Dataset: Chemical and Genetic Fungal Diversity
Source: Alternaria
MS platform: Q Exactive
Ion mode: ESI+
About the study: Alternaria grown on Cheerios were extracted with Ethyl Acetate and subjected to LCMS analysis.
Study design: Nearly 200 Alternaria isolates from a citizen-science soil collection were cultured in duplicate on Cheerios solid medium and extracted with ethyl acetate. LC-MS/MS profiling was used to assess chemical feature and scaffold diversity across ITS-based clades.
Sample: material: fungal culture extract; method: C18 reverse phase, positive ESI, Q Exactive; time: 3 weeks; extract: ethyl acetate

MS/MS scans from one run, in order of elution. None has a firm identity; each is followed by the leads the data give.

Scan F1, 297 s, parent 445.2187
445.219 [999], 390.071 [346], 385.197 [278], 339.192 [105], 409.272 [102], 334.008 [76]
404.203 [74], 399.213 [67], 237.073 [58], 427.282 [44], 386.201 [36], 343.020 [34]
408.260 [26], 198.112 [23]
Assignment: C23H34NaO7+; most likely C23H34O7 as [M+Na]+. No structure assigned.

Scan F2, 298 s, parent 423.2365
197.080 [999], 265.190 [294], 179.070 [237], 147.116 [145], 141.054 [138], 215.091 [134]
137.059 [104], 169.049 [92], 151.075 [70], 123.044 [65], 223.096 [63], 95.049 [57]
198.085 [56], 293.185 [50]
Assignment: Best ion formula, uncertain: C23H35O7+. This ion alone may not settle the call.
Peaks:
- 95.049 = C6H7O+
- 123.044 = C7H7O2+
- 137.059 = C8H9O2+
- 141.054 = C7H9O3+
- 147.116 = C11H15+
- 151.075 = C9H11O2+
- 169.049 = C8H9O4+
- 179.070 = C10H11O3+
- 197.080 = C10H13O4+
- 215.091 = C10H15O5+
- 223.096 = C12H15O4+

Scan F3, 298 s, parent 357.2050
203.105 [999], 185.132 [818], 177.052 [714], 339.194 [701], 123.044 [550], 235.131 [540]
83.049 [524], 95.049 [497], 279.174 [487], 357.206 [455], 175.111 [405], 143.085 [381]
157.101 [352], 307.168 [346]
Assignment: Composition C22H29O4+; not identified further.
Peaks:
- 83.049 = C5H7O+
- 95.049 = C6H7O+
- 123.044 = C7H7O2+
- 143.085 = C11H11+
- 157.101 = C12H13+
- 175.111 = C12H15O+ (loss of C10H14O3)
- 185.132 = C14H17+ (loss of C8H12O4)
- 279.174 = C20H23O+ (loss of C2H6O3)
- 307.168 = C21H23O2+ (loss of CH6O2)
- 339.194 = C22H27O3+ (loss of H2O)
- 357.206 = C22H29O4+ (precursor)

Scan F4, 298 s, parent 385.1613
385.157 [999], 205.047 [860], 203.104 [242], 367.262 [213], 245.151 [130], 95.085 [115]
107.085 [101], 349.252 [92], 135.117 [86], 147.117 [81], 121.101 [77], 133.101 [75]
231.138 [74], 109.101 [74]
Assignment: Candidate ion formulas, none certain: C20H26NaO6+ (score 0.14, explains 81%). Low-mass fragments fit 147.117 C11H15+, 135.117 C10H15+, 133.101 C10H13+, 109.101 C8H13+, 107.085 C8H11+, 95.085 C7H11+.

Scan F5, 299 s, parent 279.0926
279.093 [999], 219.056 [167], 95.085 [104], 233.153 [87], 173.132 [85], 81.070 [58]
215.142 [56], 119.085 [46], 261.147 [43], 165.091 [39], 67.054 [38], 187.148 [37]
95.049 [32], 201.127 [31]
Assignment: Composition C18H16OP+; not identified further.

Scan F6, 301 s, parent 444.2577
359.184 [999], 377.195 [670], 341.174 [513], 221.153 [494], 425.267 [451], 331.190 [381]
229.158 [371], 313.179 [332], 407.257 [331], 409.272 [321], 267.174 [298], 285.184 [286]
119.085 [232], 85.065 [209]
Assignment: C22H38NO8+; most likely C22H34O8 as [M+NH4]+. No structure assigned.
Peaks:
- 85.065 = C5H9O+
- 119.085 = C9H11+
- 221.153 = C14H21O2+
- 229.158 = C16H21O+
- 267.174 = C19H23O+ (loss of C3H15NO7)
- 285.184 = C19H25O2+ (loss of C3H13NO6)
- 313.179 = C20H25O3+ (loss of C2H13NO5)
- 331.190 = C20H27O4+ (loss of C2H11NO4)
- 341.174 = C21H25O4+ (loss of CH13NO4)
- 359.184 = C21H27O5+ (loss of CH11NO3)
- 377.195 = C21H29O6+ (loss of CH9NO2)

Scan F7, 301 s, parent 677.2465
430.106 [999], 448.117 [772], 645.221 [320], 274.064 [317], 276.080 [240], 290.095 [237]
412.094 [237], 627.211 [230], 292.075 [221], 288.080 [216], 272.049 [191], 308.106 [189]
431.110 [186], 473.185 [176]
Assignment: Neutral losses: CH4O to 645.221.

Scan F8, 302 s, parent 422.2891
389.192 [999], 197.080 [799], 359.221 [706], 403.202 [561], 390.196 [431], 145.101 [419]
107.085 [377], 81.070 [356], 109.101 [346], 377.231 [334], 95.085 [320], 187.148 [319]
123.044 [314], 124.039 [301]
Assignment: Best ion formula, uncertain: C24H40NO5+.
Peaks:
- 81.070 = C6H9+
- 95.085 = C7H11+
- 107.085 = C8H11+
- 109.101 = C8H13+
- 123.044 = C7H7O2+
- 124.039 = C6H6NO2+
- 145.101 = C11H13+
- 187.148 = C14H19+
- 197.080 = C10H13O4+
- 359.221 = C22H31O4+ (loss of C2H9NO)
- 377.231 = C22H33O5+ (loss of C2H7N)

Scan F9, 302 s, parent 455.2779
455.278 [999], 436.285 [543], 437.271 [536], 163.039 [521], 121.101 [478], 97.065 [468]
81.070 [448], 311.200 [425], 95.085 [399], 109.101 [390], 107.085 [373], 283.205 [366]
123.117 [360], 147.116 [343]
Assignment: Composition C28H39O5+; not identified further.
Peaks:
- 81.070 = C6H9+
- 95.085 = C7H11+
- 97.065 = C6H9O+
- 107.085 = C8H11+
- 109.101 = C8H13+
- 123.117 = C9H15+
- 147.116 = C11H15+
- 163.039 = C9H7O3+
- 283.205 = C20H27O+ (loss of C8H12O4)
- 311.200 = C21H27O2+ (loss of C7H12O3)
- 455.278 = C28H39O5+ (precursor)

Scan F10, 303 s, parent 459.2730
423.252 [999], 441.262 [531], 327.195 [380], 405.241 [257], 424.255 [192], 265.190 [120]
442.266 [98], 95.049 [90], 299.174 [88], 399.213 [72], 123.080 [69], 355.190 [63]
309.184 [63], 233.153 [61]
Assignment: C27H39O6+; most likely C27H38O6 as [M+H]+. No structure assigned.
Peaks:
- 95.049 = C6H7O+
- 123.080 = C8H11O+
- 233.153 = C15H21O2+
- 309.184 = C21H25O2+ (loss of C6H14O4)
- 327.195 = C21H27O3+ (loss of C6H12O3)
- 355.190 = C22H27O4+ (loss of C5H12O2)
- 405.241 = C27H33O3+ (loss of 3 H2O)
- 423.252 = C27H35O4+ (loss of 2 H2O)
- 441.262 = C27H37O5+ (loss of H2O)

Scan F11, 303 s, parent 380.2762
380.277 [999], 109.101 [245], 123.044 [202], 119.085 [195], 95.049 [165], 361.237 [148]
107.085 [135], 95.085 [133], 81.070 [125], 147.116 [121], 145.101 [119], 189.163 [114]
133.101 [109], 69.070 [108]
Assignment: Low-mass fragments fit 147.116 C11H15+, 145.101 C11H13+, 133.101 C10H13+, 123.044 C7H7O2+, 119.085 C9H11+, 109.101 C8H13+, 107.085 C8H11+, 95.085 C7H11+, 95.049 C6H7O+, 81.070 C6H9+, 69.070 C5H9+.

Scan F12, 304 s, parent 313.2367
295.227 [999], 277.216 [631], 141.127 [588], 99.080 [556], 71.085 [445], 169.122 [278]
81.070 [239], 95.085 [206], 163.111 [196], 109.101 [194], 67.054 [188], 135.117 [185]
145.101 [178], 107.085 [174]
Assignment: Composition C18H33O4+; not identified further.
Peaks:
- 67.054 = C5H7+
- 71.085 = C5H11+
- 81.070 = C6H9+
- 95.085 = C7H11+
- 99.080 = C6H11O+
- 107.085 = C8H11+
- 109.101 = C8H13+
- 135.117 = C10H15+ (loss of C8H18O4)
- 141.127 = C9H17O+ (loss of C9H16O3)
- 145.101 = C11H13+ (loss of C7H20O4)
- 163.111 = C11H15O+ (loss of C7H18O3)
- 169.122 = C10H17O2+ (loss of C8H16O2)
- 277.216 = C18H29O2+ (loss of 2 H2O)

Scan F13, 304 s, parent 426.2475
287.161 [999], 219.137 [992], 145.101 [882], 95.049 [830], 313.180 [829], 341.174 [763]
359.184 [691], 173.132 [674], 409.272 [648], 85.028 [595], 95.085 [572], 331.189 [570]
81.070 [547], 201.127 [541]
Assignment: Best ion formula, uncertain: C22H36NO7+. This ion alone may not settle the call.
Peaks:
- 81.070 = C6H9+
- 85.028 = C4H5O2+
- 95.049 = C6H7O+
- 95.085 = C7H11+
- 145.101 = C11H13+
- 173.132 = C13H17+
- 201.127 = C14H17O+
- 219.137 = C14H19O2+
- 313.180 = C20H25O3+ (loss of C2H11NO4)
- 331.189 = C20H27O4+ (loss of C2H9NO3)
- 341.174 = C21H25O4+ (loss of CH11NO3)
- 359.184 = C21H27O5+ (loss of CH9NO2)

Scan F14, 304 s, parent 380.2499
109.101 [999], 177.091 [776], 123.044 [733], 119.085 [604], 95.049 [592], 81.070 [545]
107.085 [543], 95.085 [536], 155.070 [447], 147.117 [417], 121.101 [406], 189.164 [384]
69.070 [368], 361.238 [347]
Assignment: Composition C22H35O5+; not identified further. The selected precursor is its M+1 isotope peak.

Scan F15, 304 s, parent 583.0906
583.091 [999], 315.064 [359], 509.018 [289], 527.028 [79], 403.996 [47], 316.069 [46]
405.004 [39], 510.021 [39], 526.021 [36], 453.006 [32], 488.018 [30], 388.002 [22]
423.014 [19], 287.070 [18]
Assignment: Candidate ion formulas, none certain: C24H28BrN2O10+ (score 0.14, explains 92%). Neutral losses: C4H8 to 527.028.

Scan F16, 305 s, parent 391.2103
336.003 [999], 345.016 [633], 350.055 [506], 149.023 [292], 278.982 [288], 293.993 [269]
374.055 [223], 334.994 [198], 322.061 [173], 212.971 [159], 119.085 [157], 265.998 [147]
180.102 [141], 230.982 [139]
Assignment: Likely metal adduct ion.

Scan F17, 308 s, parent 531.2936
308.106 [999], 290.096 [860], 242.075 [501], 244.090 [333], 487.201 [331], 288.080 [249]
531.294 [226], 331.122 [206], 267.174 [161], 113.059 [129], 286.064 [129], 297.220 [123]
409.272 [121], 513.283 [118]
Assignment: Best ion formula, uncertain: C30H43O8+. A better scan would help confirm this.

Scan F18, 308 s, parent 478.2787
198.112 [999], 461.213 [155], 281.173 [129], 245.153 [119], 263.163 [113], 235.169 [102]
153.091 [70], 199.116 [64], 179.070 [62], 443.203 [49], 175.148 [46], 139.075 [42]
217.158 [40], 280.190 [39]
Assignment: Best ion formula, uncertain: C26H40NO7+.
Peaks:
- 139.075 = C8H11O2+
- 153.091 = C9H13O2+
- 175.148 = C13H19+
- 179.070 = C10H11O3+
- 198.112 = C10H16NO3+
- 217.158 = C15H21O+
- 235.169 = C15H23O2+
- 245.153 = C16H21O2+
- 263.163 = C16H23O3+
- 281.173 = C16H25O4+ (loss of C10H15NO3)

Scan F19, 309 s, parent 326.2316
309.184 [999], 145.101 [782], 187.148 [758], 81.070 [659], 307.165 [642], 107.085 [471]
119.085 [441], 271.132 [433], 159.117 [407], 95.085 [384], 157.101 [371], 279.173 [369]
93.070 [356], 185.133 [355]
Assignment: Best ion formula, uncertain: C18H32NO4+.
Peaks:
- 81.070 = C6H9+
- 93.070 = C7H9+
- 95.085 = C7H11+
- 107.085 = C8H11+
- 119.085 = C9H11+
- 145.101 = C11H13+ (loss of C7H19NO4)
- 157.101 = C12H13+ (loss of C6H19NO4)
- 159.117 = C12H15+ (loss of C6H17NO4)

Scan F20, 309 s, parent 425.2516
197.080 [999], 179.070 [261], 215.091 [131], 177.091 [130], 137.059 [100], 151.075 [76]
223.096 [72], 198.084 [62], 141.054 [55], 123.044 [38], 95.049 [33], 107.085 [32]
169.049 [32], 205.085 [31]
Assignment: Best ion formula, uncertain: C21H38NaO7+. A better scan would help confirm this.
Peaks:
- 137.059 = C8H9O2+
- 141.054 = C7H9O3+
- 151.075 = C9H11O2+
- 177.091 = C11H13O2+
- 179.070 = C10H11O3+
- 197.080 = C10H13O4+
- 215.091 = C10H15O5+
- 223.096 = C12H15O4+

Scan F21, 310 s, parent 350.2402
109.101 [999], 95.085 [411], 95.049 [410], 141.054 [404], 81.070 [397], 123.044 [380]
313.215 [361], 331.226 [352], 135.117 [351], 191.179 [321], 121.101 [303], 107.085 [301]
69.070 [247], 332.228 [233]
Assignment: Best ion formula, uncertain: C21H33O4+. The selected precursor is its M+1 isotope peak.

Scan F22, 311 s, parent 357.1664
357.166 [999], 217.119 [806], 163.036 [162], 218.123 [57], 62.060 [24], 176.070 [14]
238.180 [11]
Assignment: C19H26NaO5+; most likely C19H26O5 as [M+Na]+. No structure assigned.
Peaks:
- 163.036 = C7H8NaO3+ (loss of C12H18O2)
- 217.119 = C12H18NaO2+ (loss of C7H8O3)
- 357.166 = C19H26NaO5+ (precursor)

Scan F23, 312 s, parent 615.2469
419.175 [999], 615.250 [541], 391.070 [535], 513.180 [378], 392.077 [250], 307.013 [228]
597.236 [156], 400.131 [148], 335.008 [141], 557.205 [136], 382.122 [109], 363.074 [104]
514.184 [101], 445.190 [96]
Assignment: Candidate ion formulas, none certain: C38H35N2O6+ (score 0.62, explains 93%). Top candidate: [M+H]+ of C38H34N2O6. Assuming C38H35N2O6+: peaks explained: 597.236 C38H33N2O5+, 557.205 C35H29N2O5+, 513.180 C33H25N2O4+, 445.190 C30H25N2O2+, 419.175 C28H23N2O2+, 400.131 C28H18NO2+, 382.122 C28H16NO+. Neutral losses: H2O to 597.236.

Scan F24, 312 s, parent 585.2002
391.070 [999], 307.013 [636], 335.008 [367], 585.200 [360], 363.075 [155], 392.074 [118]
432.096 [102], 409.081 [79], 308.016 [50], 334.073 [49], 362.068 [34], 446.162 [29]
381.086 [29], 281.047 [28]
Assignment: Candidate ion formulas, none certain: C28H33N4O8S+ (score 0.08, explains 97%).

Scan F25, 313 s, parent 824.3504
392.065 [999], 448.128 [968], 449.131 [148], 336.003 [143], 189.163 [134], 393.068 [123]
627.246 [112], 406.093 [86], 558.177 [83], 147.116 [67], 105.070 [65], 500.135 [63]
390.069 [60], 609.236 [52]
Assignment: Low-mass fragments fit 147.116 C11H15+, 105.070 C8H9+.

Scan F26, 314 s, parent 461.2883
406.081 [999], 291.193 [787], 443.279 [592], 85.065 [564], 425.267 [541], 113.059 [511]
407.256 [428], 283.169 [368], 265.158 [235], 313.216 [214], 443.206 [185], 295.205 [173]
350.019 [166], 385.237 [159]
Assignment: C27H41O6+; most likely C27H40O6 as [M+H]+. No structure assigned.
Peaks:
- 85.065 = C5H9O+
- 113.059 = C6H9O2+
- 283.169 = C19H23O2+ (loss of C8H18O4)
- 295.205 = C21H27O+ (loss of C6H14O5)
- 313.216 = C21H29O2+ (loss of C6H12O4)
- 385.237 = C24H33O4+ (loss of C3H8O2)
- 407.256 = C27H35O3+ (loss of 3 H2O)
- 425.267 = C27H37O4+ (loss of 2 H2O)
- 443.279 = C27H39O5+ (loss of H2O)

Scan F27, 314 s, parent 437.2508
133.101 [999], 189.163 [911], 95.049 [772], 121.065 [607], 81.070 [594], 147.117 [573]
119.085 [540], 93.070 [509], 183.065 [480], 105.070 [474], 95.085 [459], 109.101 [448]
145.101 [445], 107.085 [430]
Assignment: Best ion formula, uncertain: C22H38NaO7+. This ion alone may not settle the call.
Peaks:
- 81.070 = C6H9+
- 93.070 = C7H9+
- 95.049 = C6H7O+
- 95.085 = C7H11+
- 105.070 = C8H9+
- 107.085 = C8H11+
- 109.101 = C8H13+
- 119.085 = C9H11+
- 121.065 = C8H9O+
- 133.101 = C10H13+
- 145.101 = C11H13+
- 147.117 = C11H15+
- 183.065 = C9H11O4+
- 189.163 = C14H21+

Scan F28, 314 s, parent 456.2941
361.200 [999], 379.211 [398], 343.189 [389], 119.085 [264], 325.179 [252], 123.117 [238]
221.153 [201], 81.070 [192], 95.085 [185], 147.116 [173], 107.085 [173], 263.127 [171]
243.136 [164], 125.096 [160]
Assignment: C24H42NO7+; most likely C24H38O7 as [M+NH4]+. No structure assigned.
Peaks:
- 81.070 = C6H9+
- 95.085 = C7H11+
- 107.085 = C8H11+
- 119.085 = C9H11+
- 123.117 = C9H15+
- 125.096 = C8H13O+
- 147.116 = C11H15+
- 221.153 = C14H21O2+
- 325.179 = C21H25O3+ (loss of C3H17NO4)
- 343.189 = C21H27O4+ (loss of C3H15NO3)
- 361.200 = C21H29O5+ (loss of C3H13NO2)
- 379.211 = C21H31O6+ (loss of C3H11NO)

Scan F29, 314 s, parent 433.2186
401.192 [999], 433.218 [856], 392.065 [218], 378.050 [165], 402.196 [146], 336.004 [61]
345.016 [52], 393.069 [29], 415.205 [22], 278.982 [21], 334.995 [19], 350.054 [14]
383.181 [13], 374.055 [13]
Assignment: Best ion formula, uncertain: C22H34NaO7+.
Peaks:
- 401.192 = C21H30NaO6+ (loss of CH4O)
- 433.218 = C22H34NaO7+ (precursor)
